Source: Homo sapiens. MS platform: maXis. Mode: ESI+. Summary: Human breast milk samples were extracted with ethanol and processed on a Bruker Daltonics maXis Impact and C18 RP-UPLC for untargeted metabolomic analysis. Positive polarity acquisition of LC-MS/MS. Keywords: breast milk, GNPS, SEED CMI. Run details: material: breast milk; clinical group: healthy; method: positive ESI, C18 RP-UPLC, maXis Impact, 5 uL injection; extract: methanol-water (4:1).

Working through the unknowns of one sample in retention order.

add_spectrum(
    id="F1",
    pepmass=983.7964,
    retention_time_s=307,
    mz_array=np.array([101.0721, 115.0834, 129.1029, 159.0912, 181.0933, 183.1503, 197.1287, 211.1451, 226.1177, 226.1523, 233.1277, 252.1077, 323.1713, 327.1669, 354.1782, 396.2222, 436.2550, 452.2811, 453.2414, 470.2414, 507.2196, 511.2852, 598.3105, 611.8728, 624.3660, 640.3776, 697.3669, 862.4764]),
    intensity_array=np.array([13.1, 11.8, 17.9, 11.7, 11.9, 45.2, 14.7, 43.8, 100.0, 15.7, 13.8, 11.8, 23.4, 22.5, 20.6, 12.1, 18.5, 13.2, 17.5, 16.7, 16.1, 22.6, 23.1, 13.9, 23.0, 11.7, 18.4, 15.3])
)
Fragments with one fitting formula: 159.0912 C10H11N2+, 129.1029 C6H13N2O+. No formula scored well. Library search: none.

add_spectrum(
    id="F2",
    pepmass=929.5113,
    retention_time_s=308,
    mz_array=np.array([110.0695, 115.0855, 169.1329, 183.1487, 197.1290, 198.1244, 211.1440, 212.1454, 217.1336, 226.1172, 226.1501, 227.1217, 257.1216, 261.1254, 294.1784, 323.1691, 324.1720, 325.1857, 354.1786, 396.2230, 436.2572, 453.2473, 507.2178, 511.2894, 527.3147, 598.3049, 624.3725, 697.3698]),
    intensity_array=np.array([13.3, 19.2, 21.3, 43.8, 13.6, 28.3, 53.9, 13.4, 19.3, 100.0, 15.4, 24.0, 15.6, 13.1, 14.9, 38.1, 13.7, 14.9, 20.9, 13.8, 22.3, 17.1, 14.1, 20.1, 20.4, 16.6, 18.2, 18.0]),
    annotation=["", "", "C9H17N2O+", "C10H19N2O+", "C10H17N2O2+", "C9H16N3O2+", "C11H19N2O2+", "", "C13H17N2O+", "C8H14N6O2+•", "C6H20N5O4+", "", "", "", "", "C14H27O8+", "", "", "", "", "", "", "", "", "", "C34H40N5O5+", "", ""]
)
[M+H]+ of C49H68N8O10; a weak lead is Prenylagaramide b, CCC(C)C1N=C(O)C2CCCN2C(=O)C(Cc2ccc(O)cc2)N=C(O)C(CC(C)C)N=C(O)C(Cc2ccc(OCC=C(C)C)cc2)N=C(O)C2CCCN2C(=O)C(CC(N)=O)N=C1O or something close to it. Estimated probability 0.59.
Structure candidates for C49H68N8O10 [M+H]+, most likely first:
  Prenylagaramide b, CCC(C)C1N=C(O)C2CCCN2C(=O)C(Cc2ccc(O)cc2)N=C(O)C(CC(C)C)N=C(O)C(Cc2ccc(OCC=C(C)C)cc2)N=C(O)C2CCCN2C(=O)C(CC(N)=O)N=C1O, p=0.24
  CCC(C)C1NC(=O)C(Cc2ccc(OCC=C(C)C)cc2)NC(=O)C2CCCN2C(=O)C(CC(N)=O)NC(=O)C(C(C)CC)NC(=O)C2CCCN2C(=O)C(Cc2ccc(O)cc2)NC1=O, p=0.10
  not listed, p=0.66

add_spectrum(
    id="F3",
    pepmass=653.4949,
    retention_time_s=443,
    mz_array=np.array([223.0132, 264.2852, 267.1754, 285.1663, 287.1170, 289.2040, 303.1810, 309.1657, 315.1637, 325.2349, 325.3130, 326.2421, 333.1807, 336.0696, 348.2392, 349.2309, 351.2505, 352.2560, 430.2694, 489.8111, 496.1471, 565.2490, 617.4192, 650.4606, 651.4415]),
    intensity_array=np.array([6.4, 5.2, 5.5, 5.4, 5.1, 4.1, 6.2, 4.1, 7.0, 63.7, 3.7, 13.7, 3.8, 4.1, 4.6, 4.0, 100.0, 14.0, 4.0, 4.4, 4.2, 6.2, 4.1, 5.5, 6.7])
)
Formula candidates: C33H69N2O10+, score 0.08. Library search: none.
